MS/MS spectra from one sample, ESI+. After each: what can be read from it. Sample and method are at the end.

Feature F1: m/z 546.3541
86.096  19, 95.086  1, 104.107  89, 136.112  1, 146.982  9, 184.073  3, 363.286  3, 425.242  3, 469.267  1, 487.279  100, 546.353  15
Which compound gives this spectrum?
A weak lead: LPC 18:0, C26H54NO7P, [M+Na]+. Retention time: 245 s.
Assigned peaks: 86.096 C5H12N+ | 104.107 C5H14NO+ | 146.982 C2H5NaO4P+ | 487.279 C23H45NaO7P+ loss of C3H9N | 546.353 C26H54NNaO7P+ (precursor)

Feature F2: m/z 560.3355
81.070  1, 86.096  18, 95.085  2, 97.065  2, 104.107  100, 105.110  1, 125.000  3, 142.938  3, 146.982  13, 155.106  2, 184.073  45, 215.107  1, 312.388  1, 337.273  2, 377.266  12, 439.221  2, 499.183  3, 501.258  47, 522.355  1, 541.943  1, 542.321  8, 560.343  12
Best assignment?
Probably LPC 18:1;O, C26H52NO8P, as [M+Na]+. Retention time: 244 s.
Assigned peaks: 86.096 C5H12N+ | 104.107 C5H14NO+ | 146.982 C2H5NaO4P+ | 501.258 C23H43NaO8P+ loss of C3H9N | 542.321 C26H50NNaO7P+ loss of H2O

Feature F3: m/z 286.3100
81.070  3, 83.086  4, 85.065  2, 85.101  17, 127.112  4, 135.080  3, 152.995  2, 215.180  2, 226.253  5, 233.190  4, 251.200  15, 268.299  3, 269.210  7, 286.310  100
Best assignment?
Ion C18H40NO+, likely [M+H]+ of C18H39NO; structure open. Retention time: 289 s.
Assigned peaks: 81.070 C6H9+ | 83.086 C6H11+ | 85.065 C5H9O+ | 85.101 C6H13+ | 127.112 C8H15O+ loss of C10H25N | 226.253 C15H32N+ loss of C3H8O | 268.299 C18H38N+ loss of H2O | 286.310 C18H40NO+ (precursor)

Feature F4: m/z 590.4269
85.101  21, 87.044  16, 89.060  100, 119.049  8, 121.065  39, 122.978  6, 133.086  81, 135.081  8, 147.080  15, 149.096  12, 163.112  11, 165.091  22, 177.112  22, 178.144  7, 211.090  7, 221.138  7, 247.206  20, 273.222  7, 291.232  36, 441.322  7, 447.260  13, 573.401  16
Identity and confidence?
[M+NH4]+ of C31H56O9; a weak lead is CCCCCCCCCc1ccc(OCCOCCOCCOCCOCCOCCOCCOCCO)cc1 or something close to it. Likely class: Phenol ethers. Retention time: 334 s.
Assigned peaks: 85.101 C6H13+ | 87.044 C4H7O2+ | 119.049 C8H7O+ | 121.065 C8H9O+ | 135.081 C9H11O+ | 147.080 C10H11O+ | 149.096 C10H13O+ | 163.112 C11H15O+ | 165.091 C10H13O2+ | 178.144 C8H20NO3+ | 247.206 C17H27O+ | 273.222 C19H29O+ | 291.232 C19H31O2+ | 441.322 C25H45O6+ loss of C6H15NO3 | 447.260 C22H39O9+ loss of C9H21N | 573.401 C31H57O9+ loss of NH3
Chance of each structure for C31H56O9 [M+NH4]+: CCCCCCCCCc1ccc(OCCOCCOCCOCCOCCOCCOCCOCCO)cc1 (0.30) | CCCCCCC(C)(C)c1ccc(OCCOCCOCCOCCOCCOCCOCCOCCO)cc1 (0.20) | none of these (0.50)

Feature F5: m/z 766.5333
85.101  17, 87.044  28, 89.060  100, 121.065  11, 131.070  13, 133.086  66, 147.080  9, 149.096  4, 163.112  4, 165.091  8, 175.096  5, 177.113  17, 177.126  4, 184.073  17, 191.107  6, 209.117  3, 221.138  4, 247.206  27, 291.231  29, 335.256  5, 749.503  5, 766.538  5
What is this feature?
[M+NH4]+ of C39H72O13; a weak lead is CCCCCCCCCc1ccc(OCCOCCOCCOCCOCCOCCOCCOCCOCCOCCOCCOCCO)cc1 or something close to it. Retention time: 322 s.
Assigned peaks: 85.101 C6H13+ | 87.044 C4H7O2+ | 89.060 C4H9O2+ | 121.065 C8H9O+ | 131.070 C6H11O3+ | 133.086 C6H13O3+ | 147.080 C10H11O+ | 165.091 C10H13O2+ | 175.096 C8H15O4+ | 177.113 C8H17O4+ | 184.073 C9H12O4+• | 191.107 C12H15O2+ | 247.206 C17H27O+ | 291.231 C19H31O2+ | 749.503 C39H73O13+ loss of NH3 | 766.538 C39H76NO13+ (precursor)
Chance of each structure for C39H72O13 [M+NH4]+: CCCCCCCCCc1ccc(OCCOCCOCCOCCOCCOCCOCCOCCOCCOCCOCCOCCO)cc1 (0.33) | CCCCCCC(C)(C)c1ccc(OCCOCCOCCOCCOCCOCCOCCOCCOCCOCCOCCOCCO)cc1 (0.04) | none of these (0.63)

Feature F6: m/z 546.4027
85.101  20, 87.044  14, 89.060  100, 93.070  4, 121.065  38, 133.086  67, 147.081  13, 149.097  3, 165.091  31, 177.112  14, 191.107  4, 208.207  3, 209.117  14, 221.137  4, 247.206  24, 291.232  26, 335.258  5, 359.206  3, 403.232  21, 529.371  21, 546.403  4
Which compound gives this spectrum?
[M+NH4]+ of C29H52O8; a weak lead is CCCCCCCCCc1ccc(OCCOCCOCCOCCOCCOCCOCCO)cc1 or something close to it. Likely class: Benzene and substituted derivatives. Retention time: 327 s.
Assigned peaks: 85.101 C6H13+ | 87.044 C4H7O2+ | 93.070 C7H9+ | 121.065 C8H9O+ | 147.081 C10H11O+ | 165.091 C10H13O2+ | 209.117 C12H17O3+ | 247.206 C17H27O+ | 291.232 C19H31O2+ | 403.232 C20H35O8+ loss of C9H21N | 529.371 C29H53O8+ loss of NH3 | 546.403 C29H56NO8+ (precursor)
Chance of each structure for C29H52O8 [M+NH4]+: CCCCCCCCCc1ccc(OCCOCCOCCOCCOCCOCCOCCO)cc1 (0.22) | CCCCCCC(C)(C)c1ccc(OCCOCCOCCOCCOCCOCCOCCO)cc1 (0.18) | none of these (0.60)

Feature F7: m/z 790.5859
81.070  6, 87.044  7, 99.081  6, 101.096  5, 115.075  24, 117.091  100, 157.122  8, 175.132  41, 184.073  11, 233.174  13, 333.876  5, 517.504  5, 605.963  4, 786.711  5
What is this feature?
Likely CC(O)COC(C)COC(C)COC(C)COC(C)COC(C)COC(C)COC(C)COC(C)COC(C)COC(C)COC(C)COC(C)CO (C39H80O14, [M+NH4]+). Retention time: 286 s.
Assigned peaks: 81.070 C6H9+ | 87.044 C4H7O2+ | 99.081 C6H11O+ | 101.096 C6H13O+ | 115.075 C6H11O2+ | 117.091 C6H13O2+ | 157.122 C9H17O2+ | 175.132 C9H19O3+ | 184.073 C9H12O4+• | 233.174 C12H25O4+
Chance of each structure for C39H80O14 [M+NH4]+: CC(O)COC(C)COC(C)COC(C)COC(C)COC(C)COC(C)COC(C)COC(C)COC(C)COC(C)COC(C)COC(C)CO (0.75) | none of these (0.25)

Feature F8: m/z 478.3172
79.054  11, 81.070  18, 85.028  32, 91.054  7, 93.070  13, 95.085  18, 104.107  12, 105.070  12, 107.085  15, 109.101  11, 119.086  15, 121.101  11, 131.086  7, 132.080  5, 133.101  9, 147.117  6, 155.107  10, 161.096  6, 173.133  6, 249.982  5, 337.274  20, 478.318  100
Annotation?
Tentative formulas, best first: C27H44NO6+ 0.81. If C27H44NO6+: main product ions: 337.274 C21H37O3+, 173.133 C13H17+, 161.096 C11H13O+, 155.107 C9H15O2+, 147.117 C11H15+, 133.101 C10H13+, 132.080 C9H10N+, 131.086 C10H11+, 121.101 C9H13+, 119.086 C9H11+, 109.101 C8H13+, 107.085 C8H11+, 105.070 C8H9+, 104.107 C5H14NO+, 95.085 C7H11+, 93.070 C7H9+, 91.054 C7H7+, 85.028 C4H5O2+, 81.070 C6H9+, 79.054 C6H7+. Retention time: 247 s.

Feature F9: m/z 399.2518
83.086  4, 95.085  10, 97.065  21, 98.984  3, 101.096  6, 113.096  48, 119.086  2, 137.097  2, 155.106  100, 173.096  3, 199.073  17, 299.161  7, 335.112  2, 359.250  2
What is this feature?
Likely Tri(butoxyethyl)phosphate, CCCCOCCOP(=O)(OCCOCCCC)OCCOCCCC (C18H39O7P, [M+H]+). This scan alone may not settle the call. Retention time: 315 s.
Assigned peaks: 95.085 C7H11+ | 97.065 C6H9O+ | 101.096 C6H13O+ (piece *CCOCCCC) | 113.096 C7H13O+ | 155.106 C9H15O2+ | 199.073 C6H16O5P+ | 299.161 C12H28O6P+ (piece *OP(=O)(OCCOCCCC)OCCOCCCC)
Chance of each structure for C18H39O7P [M+H]+: Tri(butoxyethyl)phosphate, CCCCOCCOP(=O)(OCCOCCCC)OCCOCCCC (0.70) | none of these (0.30)

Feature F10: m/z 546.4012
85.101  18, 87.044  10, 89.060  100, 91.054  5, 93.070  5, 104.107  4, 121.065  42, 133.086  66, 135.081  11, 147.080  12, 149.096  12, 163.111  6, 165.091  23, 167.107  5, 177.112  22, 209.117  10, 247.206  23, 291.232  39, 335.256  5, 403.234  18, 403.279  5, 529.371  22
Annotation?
[M+NH4]+ of C29H52O8; a weak lead is CCCCCCCCCc1ccc(OCCOCCOCCOCCOCCOCCOCCO)cc1 or something close to it. Retention time: 336 s.
Assigned peaks: 85.101 C6H13+ | 87.044 C4H7O2+ | 91.054 C7H7+ | 93.070 C7H9+ | 121.065 C8H9O+ | 135.081 C9H11O+ | 147.080 C10H11O+ | 149.096 C10H13O+ | 163.111 C11H15O+ | 165.091 C10H13O2+ | 167.107 C10H15O2+ | 209.117 C12H17O3+ | 247.206 C17H27O+ | 291.232 C19H31O2+ | 403.234 C20H35O8+ loss of C9H21N | 529.371 C29H53O8+ loss of NH3
Chance of each structure for C29H52O8 [M+NH4]+: CCCCCCCCCc1ccc(OCCOCCOCCOCCOCCOCCOCCO)cc1 (0.22) | CCCCCCC(C)(C)c1ccc(OCCOCCOCCOCCOCCOCCOCCO)cc1 (0.18) | none of these (0.60)

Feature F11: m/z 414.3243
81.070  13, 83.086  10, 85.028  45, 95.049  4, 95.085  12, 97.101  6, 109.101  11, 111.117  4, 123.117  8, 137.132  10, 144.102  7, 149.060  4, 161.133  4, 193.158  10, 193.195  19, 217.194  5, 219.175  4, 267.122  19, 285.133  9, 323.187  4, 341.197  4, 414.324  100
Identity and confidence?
Small ions: 161.133 C12H17+, 137.132 C10H17+, 123.117 C9H15+, 111.117 C8H15+, 109.101 C8H13+, 97.101 C7H13+, 95.085 C7H11+, 95.049 C6H7O+, 85.028 C4H5O2+, 83.086 C6H11+, 81.070 C6H9+. Retention time: 254 s.

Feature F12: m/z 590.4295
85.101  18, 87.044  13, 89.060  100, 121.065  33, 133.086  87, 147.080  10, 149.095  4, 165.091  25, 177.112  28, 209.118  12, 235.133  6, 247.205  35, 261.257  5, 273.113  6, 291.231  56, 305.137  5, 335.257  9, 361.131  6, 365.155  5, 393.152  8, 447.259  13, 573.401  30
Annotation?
[M+NH4]+ of C31H56O9; a weak lead is CCCCCCCCCc1ccc(OCCOCCOCCOCCOCCOCCOCCOCCO)cc1 or something close to it. Likely class: Phenol ethers. Retention time: 325 s.
Assigned peaks: 85.101 C6H13+ | 87.044 C4H7O2+ | 121.065 C8H9O+ | 147.080 C10H11O+ | 149.095 C10H13O+ | 165.091 C10H13O2+ | 209.118 C12H17O3+ | 235.133 C14H19O3+ | 247.205 C17H27O+ | 261.257 C19H33+ | 273.113 C16H17O4+ | 291.231 C19H31O2+ | 447.259 C22H39O9+ loss of C9H21N | 573.401 C31H57O9+ loss of NH3
Chance of each structure for C31H56O9 [M+NH4]+: CCCCCCCCCc1ccc(OCCOCCOCCOCCOCCOCCOCCOCCO)cc1 (0.30) | CCCCCCC(C)(C)c1ccc(OCCOCCOCCOCCOCCOCCOCCOCCO)cc1 (0.20) | none of these (0.50)

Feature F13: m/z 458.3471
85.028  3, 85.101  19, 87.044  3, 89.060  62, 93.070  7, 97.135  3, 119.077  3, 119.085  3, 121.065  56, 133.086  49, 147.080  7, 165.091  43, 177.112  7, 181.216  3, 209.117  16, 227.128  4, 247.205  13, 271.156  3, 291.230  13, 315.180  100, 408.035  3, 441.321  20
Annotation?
[M+NH4]+ of C25H44O6; a weak lead is CCCCCCCCCc1ccc(OCCOCCOCCOCCOCCO)cc1 or something close to it. Retention time: 331 s.
Assigned peaks: 85.101 C6H13+ | 93.070 C7H9+ | 121.065 C8H9O+ | 147.080 C10H11O+ | 165.091 C10H13O2+ | 209.117 C12H17O3+ | 227.128 C12H19O4+ | 247.205 C17H27O+ | 315.180 C16H27O6+ loss of C9H21N | 441.321 C25H45O6+ loss of NH3
Chance of each structure for C25H44O6 [M+NH4]+: CCCCCCC(C)(C)c1ccc(OCCOCCOCCOCCOCCO)cc1 (0.28) | CCCCCCCCCc1ccc(OCCOCCOCCOCCOCCO)cc1 (0.14) | none of these (0.58)

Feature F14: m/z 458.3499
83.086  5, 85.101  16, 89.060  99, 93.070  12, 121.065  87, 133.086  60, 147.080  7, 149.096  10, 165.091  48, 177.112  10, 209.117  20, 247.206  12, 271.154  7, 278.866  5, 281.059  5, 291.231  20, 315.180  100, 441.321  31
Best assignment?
[M+NH4]+ of C25H44O6; a weak lead is CCCCCCCCCc1ccc(OCCOCCOCCOCCOCCO)cc1 or something close to it. Retention time: 340 s.
Assigned peaks: 83.086 C6H11+ | 85.101 C6H13+ | 93.070 C7H9+ | 121.065 C8H9O+ | 147.080 C10H11O+ | 149.096 C10H13O+ | 165.091 C10H13O2+ | 209.117 C12H17O3+ | 247.206 C17H27O+ | 271.154 C14H23O5+ loss of C11H25NO | 315.180 C16H27O6+ loss of C9H21N | 441.321 C25H45O6+ loss of NH3
Chance of each structure for C25H44O6 [M+NH4]+: CCCCCCC(C)(C)c1ccc(OCCOCCOCCOCCOCCO)cc1 (0.28) | CCCCCCCCCc1ccc(OCCOCCOCCOCCOCCO)cc1 (0.14) | none of these (0.58)

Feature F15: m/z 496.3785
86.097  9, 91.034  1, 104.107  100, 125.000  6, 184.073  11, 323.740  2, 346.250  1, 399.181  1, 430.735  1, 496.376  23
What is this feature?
Probably LPC O-17:0, C25H54NO6P, as [M+H]+. Retention time: 322 s.
Assigned peaks: 86.097 C5H12N+ | 104.107 C5H14NO+ | 125.000 C2H6O4P+ | 184.073 C5H15NO4P+ | 496.376 C25H55NO6P+ (precursor)

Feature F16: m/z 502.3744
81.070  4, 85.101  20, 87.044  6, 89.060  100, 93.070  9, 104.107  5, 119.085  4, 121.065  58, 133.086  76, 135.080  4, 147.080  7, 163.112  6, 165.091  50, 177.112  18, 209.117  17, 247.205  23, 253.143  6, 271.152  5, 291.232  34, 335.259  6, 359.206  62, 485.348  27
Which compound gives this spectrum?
[M+NH4]+ of C27H48O7; a weak lead is CCCCCCCCCc1ccc(OCCOCCOCCOCCOCCOCCO)cc1 or something close to it. Likely class: Benzene and substituted derivatives. Retention time: 329 s.
Assigned peaks: 81.070 C6H9+ | 85.101 C6H13+ | 87.044 C4H7O2+ | 93.070 C7H9+ | 121.065 C8H9O+ | 147.080 C10H11O+ | 163.112 C11H15O+ | 165.091 C10H13O2+ | 209.117 C12H17O3+ | 247.205 C17H27O+ | 253.143 C14H21O4+ | 271.152 C14H23O5+ | 359.206 C18H31O7+ loss of C9H21N | 485.348 C27H49O7+ loss of NH3
Chance of each structure for C27H48O7 [M+NH4]+: CCCCCCC(C)(C)c1ccc(OCCOCCOCCOCCOCCOCCO)cc1 (0.21) | CCCCCCCCCc1ccc(OCCOCCOCCOCCOCCOCCO)cc1 (0.14) | none of these (0.65)

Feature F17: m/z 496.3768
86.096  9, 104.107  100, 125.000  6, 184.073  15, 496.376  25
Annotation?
Probably LPC O-17:0, C25H54NO6P, as [M+H]+. Retention time: 315 s.
Assigned peaks: 86.096 C5H12N+ | 104.107 C5H14NO+ | 125.000 C2H6O4P+ | 184.073 C5H15NO4P+ | 496.376 C25H55NO6P+ (precursor)

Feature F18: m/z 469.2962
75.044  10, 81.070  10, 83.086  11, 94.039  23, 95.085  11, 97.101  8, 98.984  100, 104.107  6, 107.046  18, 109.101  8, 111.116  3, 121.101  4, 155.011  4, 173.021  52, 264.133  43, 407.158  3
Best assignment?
Small ions: 109.101 C8H13+, 104.107 C5H14NO+, 97.101 C7H13+, 95.085 C7H11+, 83.086 C6H11+, 81.070 C6H9+, 75.044 C3H7O2+. Retention time: 287 s.

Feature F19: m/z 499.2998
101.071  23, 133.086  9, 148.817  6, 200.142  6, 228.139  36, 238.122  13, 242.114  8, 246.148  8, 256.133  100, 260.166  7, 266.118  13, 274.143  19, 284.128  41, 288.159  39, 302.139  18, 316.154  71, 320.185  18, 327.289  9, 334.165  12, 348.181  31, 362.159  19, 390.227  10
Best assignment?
Small ions: 133.086 C6H13O3+, 101.071 C4H9N2O+. Retention time: 312 s.

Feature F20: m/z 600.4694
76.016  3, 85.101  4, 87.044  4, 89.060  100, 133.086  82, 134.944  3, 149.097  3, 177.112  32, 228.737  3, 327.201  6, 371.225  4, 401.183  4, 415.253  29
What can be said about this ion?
[M+NH4]+ of C30H62O10; probably Polidocanol, CCCCCCCCCCCCOCCOCCOCCOCCOCCOCCOCCOCCOCCO or a near isomer. Retention time: 334 s.
Assigned peaks: 85.101 C6H13+ | 87.044 C4H7O2+ | 89.060 C4H9O2+ | 133.086 C6H13O3+ | 177.112 C8H17O4+ | 327.201 C14H31O8+ | 415.253 C18H39O10+ loss of C12H27N
Chance of each structure for C30H62O10 [M+NH4]+: Polidocanol, CCCCCCCCCCCCOCCOCCOCCOCCOCCOCCOCCOCCOCCO (0.86) | none of these (0.14)

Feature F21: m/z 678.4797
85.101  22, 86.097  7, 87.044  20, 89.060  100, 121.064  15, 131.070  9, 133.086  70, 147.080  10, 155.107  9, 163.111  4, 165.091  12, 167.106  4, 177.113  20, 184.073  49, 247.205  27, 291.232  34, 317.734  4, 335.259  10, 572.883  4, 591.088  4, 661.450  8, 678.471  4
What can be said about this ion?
Small ions: 133.086 C6H13O3+, 89.060 C4H9O2+, 87.044 C4H7O2+, 86.097 C5H12N+, 85.101 C6H13+. Retention time: 323 s.

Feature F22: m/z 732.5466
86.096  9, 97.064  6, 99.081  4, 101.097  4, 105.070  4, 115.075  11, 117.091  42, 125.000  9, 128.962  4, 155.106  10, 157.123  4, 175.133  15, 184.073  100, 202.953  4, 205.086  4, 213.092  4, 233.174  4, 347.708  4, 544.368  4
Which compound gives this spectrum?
Tentative formulas, best first: C40H80NO6P2+ 0.55. If C40H80NO6P2+: assigned ions: 544.368 C29H56NO4P2+, 205.086 C12H13O3+, 175.133 C9H19O3+, 155.106 C9H15O2+, 117.091 C6H13O2+, 115.075 C6H11O2+, 105.070 C8H9+, 99.081 C6H11O+, 97.064 C6H9O+, 86.096 C5H12N+. Retention time: 279 s.

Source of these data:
Organism or sample type: Tunicata
Instrument: Q Exactive
Preparation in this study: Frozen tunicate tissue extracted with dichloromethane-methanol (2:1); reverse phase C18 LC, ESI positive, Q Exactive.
Sample: material: tunicate tissue; extract: dichloromethane-methanol (2:1); strain: Didemnum sp 006 RSA SPN Brightorangecrust; method: C18 reverse phase, ESI positive, Q Exactive
Data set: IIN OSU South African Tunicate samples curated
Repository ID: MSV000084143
